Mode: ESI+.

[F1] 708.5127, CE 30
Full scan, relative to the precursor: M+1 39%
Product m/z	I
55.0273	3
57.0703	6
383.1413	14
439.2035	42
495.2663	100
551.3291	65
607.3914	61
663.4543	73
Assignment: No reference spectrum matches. Tentative formulas, best first: C44H71NO4P+ 0.37. Losses from the precursor: C2H7N to 663.4543. By mass alone: 57.0703 C4H9+. Eluted at 52 s.

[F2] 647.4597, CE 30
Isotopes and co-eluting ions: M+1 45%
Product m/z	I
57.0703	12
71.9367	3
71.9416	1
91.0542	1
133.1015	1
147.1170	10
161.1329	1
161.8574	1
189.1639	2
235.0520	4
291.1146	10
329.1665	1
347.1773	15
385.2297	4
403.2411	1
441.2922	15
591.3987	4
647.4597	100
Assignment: Tentatively Irgafos 168, CC(C)(C)c1ccc(OP(Oc2ccc(C(C)(C)C)cc2C(C)(C)C)Oc2ccc(C(C)(C)C)cc2C(C)(C)C)c(C(C)(C)C)c1 (C42H63O3P, [M+H]+). Likely class: Benzene and substituted derivatives. (p = 0.61). Eluted at 52 s.
Peaks: 647.4597 precursor; 591.3987 C38H56O3P+ loss of C4H8; 403.2411 C24H36O3P+; 347.1773 C20H28O3P+; 291.1146 C16H20O3P+; 235.0520 C12H12O3P+; 189.1639 C14H21+; 161.1329 C12H17+; 147.1170 C11H15+; 133.1015 C10H13+; 91.0542 C7H7+; 57.0703 C4H9+
Ranked candidates for C42H63O3P [M+H]+: 0.61 Irgafos 168, CC(C)(C)c1ccc(OP(Oc2ccc(C(C)(C)C)cc2C(C)(C)C)Oc2ccc(C(C)(C)C)cc2C(C)(C)C)c(C(C)(C)C)c1; 0.04 tris(3,5-ditert-butylphenyl) phosphite, CC(C)(C)c1cc(OP(Oc2cc(C(C)(C)C)cc(C(C)(C)C)c2)Oc2cc(C(C)(C)C)cc(C(C)(C)C)c2)cc(C(C)(C)C)c1; 0.35 other

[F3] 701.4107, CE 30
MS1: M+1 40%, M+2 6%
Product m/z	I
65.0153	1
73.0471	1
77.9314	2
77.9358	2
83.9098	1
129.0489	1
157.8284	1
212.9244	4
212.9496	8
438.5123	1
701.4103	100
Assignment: The ion is C42H63KO4P+. This ion alone may not settle the call. Eluted at 53 s.

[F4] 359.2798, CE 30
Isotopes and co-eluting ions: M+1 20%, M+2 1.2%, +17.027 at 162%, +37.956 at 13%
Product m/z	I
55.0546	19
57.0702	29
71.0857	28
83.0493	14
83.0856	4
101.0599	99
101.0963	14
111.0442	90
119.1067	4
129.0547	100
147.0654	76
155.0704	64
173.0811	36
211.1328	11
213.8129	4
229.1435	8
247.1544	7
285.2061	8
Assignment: Tentatively 1-O-(2-butoxyethyl) 6-O-(2-ethylhexyl) hexanedioate, CCCCOCCOC(=O)CCCCC(=O)OCC(CC)CCCC or a related isomer (C20H38O5, [M+H]+). (p = 0.51). Eluted at 54 s.
Peaks: 285.2061 C16H29O4+ loss of C4H10O; 247.1544 C12H23O5+; 229.1435 C12H21O4+; 173.0811 C8H13O4+; 155.0704 C8H11O3+; 147.0654 C6H11O4+; 129.0547 C6H9O3+; 119.1067 C6H15O2+; 111.0442 C6H7O2+; 101.0963 C6H13O+; 101.0599 C5H9O2+; 83.0493 C5H7O+; 71.0857 C5H11+; 57.0702 C4H9+; 55.0546 C4H7+
Ranked candidates for C20H38O5 [M+H]+: 0.24 1-O-(2-butoxyethyl) 6-O-(2-ethylhexyl) hexanedioate, CCCCOCCOC(=O)CCCCC(=O)OCC(CC)CCCC; 0.20 6-O-(2-butoxyethyl) 1-O-octyl hexanedioate, CCCCCCCCOC(=O)CCCCC(=O)OCCOCCCC; 0.56 other

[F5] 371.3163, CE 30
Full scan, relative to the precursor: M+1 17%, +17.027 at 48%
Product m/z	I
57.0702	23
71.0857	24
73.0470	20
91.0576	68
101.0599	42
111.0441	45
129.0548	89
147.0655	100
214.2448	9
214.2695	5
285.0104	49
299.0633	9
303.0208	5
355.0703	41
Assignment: Tentatively Di(2-ethylhexyl) adipate, CCCCC(CC)COC(=O)CCCCC(=O)OCC(CC)CCCC (C22H42O4, [M+H]+). Likely class: Fatty Acyls. This scan alone may not settle the call. (p = 0.59). Eluted at 54 s.
Peaks: 147.0655 C6H11O4+; 129.0548 C6H9O3+; 111.0441 C6H7O2+; 101.0599 C5H9O2+; 71.0857 C5H11+; 57.0702 C4H9+
Ranked candidates for C22H42O4 [M+H]+: 0.59 Di(2-ethylhexyl) adipate, CCCCC(CC)COC(=O)CCCCC(=O)OCC(CC)CCCC; 0.06 Dioctyl adipate, CCCCCCCCOC(=O)CCCCC(=O)OCCCCCCCC; 0.35 other

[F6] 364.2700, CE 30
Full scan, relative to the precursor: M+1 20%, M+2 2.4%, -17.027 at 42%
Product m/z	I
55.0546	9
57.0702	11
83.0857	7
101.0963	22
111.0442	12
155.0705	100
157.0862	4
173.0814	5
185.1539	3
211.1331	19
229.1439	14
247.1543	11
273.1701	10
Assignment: Ion C18H38NO6+, likely [M+NH4]+ of C18H34O6; structure open. (p = 1.00). Eluted at 54 s.
Peaks: 247.1543 C12H23O5+; 173.0814 C8H13O4+; 157.0862 C8H13O3+; 155.0705 C8H11O3+; 111.0442 C6H7O2+; 101.0963 C6H13O+; 83.0857 C6H11+; 57.0702 C4H9+; 55.0546 C4H7+
Ranked candidates for C18H34O6 [M+NH4]+: 0.30 bis(2-butoxyethyl) hexanedioate, CCCCOCCOC(=O)CCCCC(=O)OCCOCCCC; 0.05 CCCCOCCOC(=O)C(CCC)C(=O)OCCOCCCC (in silico); 0.03 7-butoxy-5-(2-butoxyethoxycarbonyl)heptanoic acid, CCCCOCCOC(=O)C(CCCC(=O)O)CCOCCCC; 0.62 other

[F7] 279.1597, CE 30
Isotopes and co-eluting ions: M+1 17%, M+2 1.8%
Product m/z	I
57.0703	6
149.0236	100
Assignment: Tentatively Dibutyl phthalate, CCCCOC(=O)c1ccccc1C(=O)OCCCC or a related isomer (C16H22O4, [M+H]+). Likely class: Benzene and substituted derivatives. (p = 0.55). Eluted at 54 s.
Peaks: 149.0236 C8H5O3+; 57.0703 C4H9+
Ranked candidates for C16H22O4 [M+H]+: 0.55 Dibutyl phthalate, CCCCOC(=O)c1ccccc1C(=O)OCCCC; 0.11 Diisobutyl phthalate, CC(C)COC(=O)c1ccccc1C(=O)OCC(C)C; 0.34 other

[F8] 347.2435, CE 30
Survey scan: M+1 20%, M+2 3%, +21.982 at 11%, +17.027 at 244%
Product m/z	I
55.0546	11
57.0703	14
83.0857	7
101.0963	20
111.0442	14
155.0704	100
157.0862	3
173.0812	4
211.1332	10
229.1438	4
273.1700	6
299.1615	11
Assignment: Tentatively bis(2-butoxyethyl) hexanedioate, CCCCOCCOC(=O)CCCCC(=O)OCCOCCCC (C18H34O6, [M+H]+). (p = 0.56). Eluted at 54 s.
Peaks: 273.1700 C14H25O5+ loss of C4H10O; 173.0812 C8H13O4+; 155.0704 C8H11O3+; 111.0442 C6H7O2+; 101.0963 C6H13O+; 83.0857 C6H11+; 57.0703 C4H9+; 55.0546 C4H7+
Ranked candidates for C18H34O6 [M+H]+: 0.56 bis(2-butoxyethyl) hexanedioate, CCCCOCCOC(=O)CCCCC(=O)OCCOCCCC; 0.04 bis(2-butan-2-yloxyethyl) hexanedioate, CCC(C)OCCOC(=O)CCCCC(=O)OCCOC(C)CC; 0.03 6-O-[2-(2-butoxyethoxy)ethyl] 1-O-butyl hexanedioate, CCCCOCCOCCOC(=O)CCCCC(=O)OCCCC; 0.37 other

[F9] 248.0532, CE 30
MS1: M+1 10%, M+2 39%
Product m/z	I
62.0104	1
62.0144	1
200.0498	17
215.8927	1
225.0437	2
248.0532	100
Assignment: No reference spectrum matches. Tentative formulas, best first: C16H10NS+ 0.28. Losses from the precursor: CH4S to 200.0498. Eluted at 55 s.

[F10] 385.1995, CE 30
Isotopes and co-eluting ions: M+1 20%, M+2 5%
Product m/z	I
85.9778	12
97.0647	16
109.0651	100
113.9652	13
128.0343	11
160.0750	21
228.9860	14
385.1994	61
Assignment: Tentatively bis(2-butoxyethyl) hexanedioate, CCCCOCCOC(=O)CCCCC(=O)OCCOCCCC (C18H34O6, [M+K]+). This ion alone may not settle the call. (p = 0.51). Eluted at 55 s.
Peaks: 385.1994 precursor; 109.0651 C7H9O+; 97.0647 C6H9O+

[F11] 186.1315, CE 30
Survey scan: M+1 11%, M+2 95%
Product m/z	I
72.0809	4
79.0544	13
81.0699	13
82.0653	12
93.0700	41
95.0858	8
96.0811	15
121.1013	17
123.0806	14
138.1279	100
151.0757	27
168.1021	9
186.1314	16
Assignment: Ion C10H20NS+, likely [M+H]+ of C10H19NS; structure open. (p = 0.84). Eluted at 56 s.
Peaks: 186.1314 precursor; 138.1279 C9H16N+ loss of CH4S; 121.1013 C9H13+ loss of CH7NS; 96.0811 C6H10N+ loss of C4H10S; 95.0858 C7H11+ loss of C3H9NS; 93.0700 C7H9+ loss of C3H11NS; 82.0653 C5H8N+; 81.0699 C6H9+; 79.0544 C6H7+; 72.0809 C4H10N+
Ranked candidates for C10H19NS [M+H]+: 0.21 9-Methylthiononanenitrile, CSCCCCCCCCC#N; 0.79 other

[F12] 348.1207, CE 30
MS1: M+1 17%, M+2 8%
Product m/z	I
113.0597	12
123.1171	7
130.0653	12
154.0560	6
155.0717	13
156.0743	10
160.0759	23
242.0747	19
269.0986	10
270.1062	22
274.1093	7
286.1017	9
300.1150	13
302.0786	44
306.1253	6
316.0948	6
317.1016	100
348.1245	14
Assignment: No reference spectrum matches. Tentative formulas, best first: C17H22N3OS2+ 0.50. Losses from the precursor: C2H6O to 302.0786. By mass alone: 130.0653 C9H8N+, 123.1171 C9H15+, 113.0597 C6H9O2+. Eluted at 56 s.

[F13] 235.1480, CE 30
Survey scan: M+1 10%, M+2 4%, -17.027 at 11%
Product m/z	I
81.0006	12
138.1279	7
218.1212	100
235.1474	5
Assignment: Tentatively 9-methylsulfonylnonanenitrile, CS(=O)(=O)CCCCCCCCC#N (C10H19NO2S, [M+NH4]+). Likely class: Sulfonyls. (p = 0.68). Eluted at 56 s.
Peaks: 235.1474 precursor; 218.1212 C10H20NO2S+ loss of NH3; 138.1279 C9H16N+ loss of CH7NO2S; 81.0006 CH5O2S+
Ranked candidates for C10H19NO2S [M+NH4]+: 0.68 9-methylsulfonylnonanenitrile, CS(=O)(=O)CCCCCCCCC#N; 0.32 other

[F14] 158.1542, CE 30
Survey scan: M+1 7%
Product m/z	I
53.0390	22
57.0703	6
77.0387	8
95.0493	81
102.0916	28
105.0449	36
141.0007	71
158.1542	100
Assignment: Ion C9H20NO+, likely [M+H]+ of C9H19NO; structure open. Some main peaks are unassigned, so the spectrum may be mixed. Eluted at 58 s.

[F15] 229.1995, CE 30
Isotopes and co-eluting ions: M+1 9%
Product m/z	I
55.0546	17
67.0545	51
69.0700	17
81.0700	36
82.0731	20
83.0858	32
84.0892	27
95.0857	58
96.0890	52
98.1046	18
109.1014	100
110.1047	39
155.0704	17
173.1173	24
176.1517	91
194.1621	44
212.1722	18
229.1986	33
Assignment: The ion is C13H26NO2+. What was isolated is the M+1 isotope of that ion. Eluted at 58 s.

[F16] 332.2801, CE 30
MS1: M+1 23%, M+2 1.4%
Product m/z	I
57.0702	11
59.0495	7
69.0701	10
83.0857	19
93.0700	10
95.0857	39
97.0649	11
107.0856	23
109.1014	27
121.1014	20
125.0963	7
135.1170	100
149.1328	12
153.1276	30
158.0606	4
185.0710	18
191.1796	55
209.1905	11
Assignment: Ion C18H38NO4+, likely [M+NH4]+ of C18H34O4; structure open. (p = 0.89). Eluted at 59 s.
Peaks: 153.1276 C10H17O+; 149.1328 C11H17+; 135.1170 C10H15+; 125.0963 C8H13O+; 121.1014 C9H13+; 109.1014 C8H13+; 107.0856 C8H11+; 97.0649 C6H9O+; 95.0857 C7H11+; 93.0700 C7H9+; 83.0857 C6H11+; 69.0701 C5H9+; 59.0495 C3H7O+; 57.0702 C4H9+
Ranked candidates for C18H34O4 [M+NH4]+: 0.29 CC(C)CC(C)(C#CC(C)(CC(C)C)OCCO)OCCO; 0.71 other

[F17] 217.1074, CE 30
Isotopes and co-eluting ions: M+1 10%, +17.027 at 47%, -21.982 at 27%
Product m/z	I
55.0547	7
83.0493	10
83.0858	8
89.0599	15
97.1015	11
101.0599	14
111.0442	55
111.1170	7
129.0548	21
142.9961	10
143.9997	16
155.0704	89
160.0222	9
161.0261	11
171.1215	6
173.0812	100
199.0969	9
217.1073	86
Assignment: Tentatively Lactone G (AA-DEG), O=C1CCCCC(=O)OCCOCCO1 (C10H16O5, [M+H]+). (p = 0.60). Eluted at 59 s.
Peaks: 217.1073 precursor; 199.0969 C10H15O4+ loss of H2O; 173.0812 C8H13O4+ loss of C2H4O; 155.0704 C8H11O3+ loss of C2H6O2; 129.0548 C6H9O3+ loss of C4H8O2; 111.1170 C8H15+; 111.0442 C6H7O2+; 101.0599 C5H9O2+; 97.1015 C7H13+; 89.0599 C4H9O2+; 83.0858 C6H11+; 83.0493 C5H7O+; 55.0547 C4H7+
Ranked candidates for C10H16O5 [M+H]+: 0.60 Lactone G (AA-DEG), O=C1CCCCC(=O)OCCOCCO1; 0.40 other

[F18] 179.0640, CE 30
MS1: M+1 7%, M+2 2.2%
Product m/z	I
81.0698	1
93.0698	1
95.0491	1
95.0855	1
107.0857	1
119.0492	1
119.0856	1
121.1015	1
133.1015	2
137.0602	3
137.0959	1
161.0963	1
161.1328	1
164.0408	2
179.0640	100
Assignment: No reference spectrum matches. Formula: undetermined. By mass alone: 119.0856 C9H11+, 93.0698 C7H9+. Eluted at 59 s.

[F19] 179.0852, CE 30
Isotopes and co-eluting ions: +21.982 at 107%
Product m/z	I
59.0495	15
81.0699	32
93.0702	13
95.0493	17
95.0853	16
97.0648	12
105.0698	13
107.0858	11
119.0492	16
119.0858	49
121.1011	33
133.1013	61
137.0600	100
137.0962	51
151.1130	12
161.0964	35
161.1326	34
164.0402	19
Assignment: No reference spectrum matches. Formula: undetermined. By mass alone: 59.0495 C3H7O+. Eluted at 60 s.

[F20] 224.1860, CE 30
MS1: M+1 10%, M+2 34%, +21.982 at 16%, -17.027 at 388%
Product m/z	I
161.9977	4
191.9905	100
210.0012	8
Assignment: The ion is C10H26NO4+. This scan alone may not settle the call. Some main peaks are unassigned, so the spectrum may be mixed. Eluted at 61 s.

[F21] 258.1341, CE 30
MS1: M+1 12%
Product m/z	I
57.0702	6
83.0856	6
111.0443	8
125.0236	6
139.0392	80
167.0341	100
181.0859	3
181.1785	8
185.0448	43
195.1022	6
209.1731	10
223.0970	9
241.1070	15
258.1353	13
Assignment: Ion C12H20NO5+, likely [M+NH4]+ of C12H16O5; structure open. (p = 0.95). Eluted at 61 s.
Peaks: 258.1353 precursor; 241.1070 C12H17O5+ loss of NH3; 223.0970 C12H15O4+ loss of H2O + NH3; 195.1022 C11H15O3+ loss of CH5NO2; 185.0448 C8H9O5+ loss of C4H11N; 139.0392 C7H7O3+; 125.0236 C6H5O3+; 111.0443 C6H7O2+; 83.0856 C6H11+; 57.0702 C4H9+

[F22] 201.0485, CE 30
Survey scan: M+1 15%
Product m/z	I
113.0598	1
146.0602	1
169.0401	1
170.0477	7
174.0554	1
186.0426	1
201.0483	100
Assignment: Probably not a sample metabolite as such: calcium adduct ion, CaC5H13N4S+. (p = 0.51). Eluted at 62 s.

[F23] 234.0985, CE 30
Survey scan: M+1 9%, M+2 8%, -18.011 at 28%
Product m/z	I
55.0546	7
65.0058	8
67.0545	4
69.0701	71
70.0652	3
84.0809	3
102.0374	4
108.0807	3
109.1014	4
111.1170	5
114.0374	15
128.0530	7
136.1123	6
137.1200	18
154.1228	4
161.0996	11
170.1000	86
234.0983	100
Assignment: Likely 1-isothiocyanato-8-methanesulfinyloctane, C[S+]([O-])CCCCCCCCN=C=S (C10H19NOS2, [M+H]+). (p = 0.82). Eluted at 62 s.
Peaks: 234.0983 precursor; 170.1000 C9H16NS+ loss of CH4OS; 161.0996 C8H17OS+ loss of C2H3NS; 154.1228 C9H16NO+ loss of CH4S2; 136.1123 C9H14N+ loss of CH6OS2; 128.0530 C6H10NS+; 114.0374 C5H8NS+; 111.1170 C8H15+; 109.1014 C8H13+; 102.0374 C4H8NS+; 69.0701 C5H9+; 67.0545 C5H7+; 65.0058 CH5OS+; 55.0546 C4H7+
Ranked candidates for C10H19NOS2 [M+H]+: 0.82 1-isothiocyanato-8-methanesulfinyloctane, C[S+]([O-])CCCCCCCCN=C=S; 0.18 other

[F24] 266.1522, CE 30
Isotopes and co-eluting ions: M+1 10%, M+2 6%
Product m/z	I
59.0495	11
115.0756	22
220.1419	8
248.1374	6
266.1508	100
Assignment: Tentatively 13-aminotridec-8-enoic acid, NCCCCC=CCCCCCCC(=O)O or a related isomer (C13H25NO2, [M+K]+). Likely class: Fatty Acyls. This ion alone may not settle the call. (p = 0.62). Eluted at 62 s.
Peaks: 266.1508 precursor; 115.0756 C6H11O2+; 59.0495 C3H7O+

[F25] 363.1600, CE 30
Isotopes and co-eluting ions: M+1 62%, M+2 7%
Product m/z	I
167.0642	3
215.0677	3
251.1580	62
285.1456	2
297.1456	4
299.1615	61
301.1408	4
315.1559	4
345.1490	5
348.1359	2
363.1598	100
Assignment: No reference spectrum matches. Formula: undetermined. Eluted at 63 s.

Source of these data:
Organism: Arabidopsis thaliana
Acquired on: Thermo Q Exactive HF hybrid Orbitrap
This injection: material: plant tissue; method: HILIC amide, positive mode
Dataset: Arabidopsis Nit1 knockout metabolomics
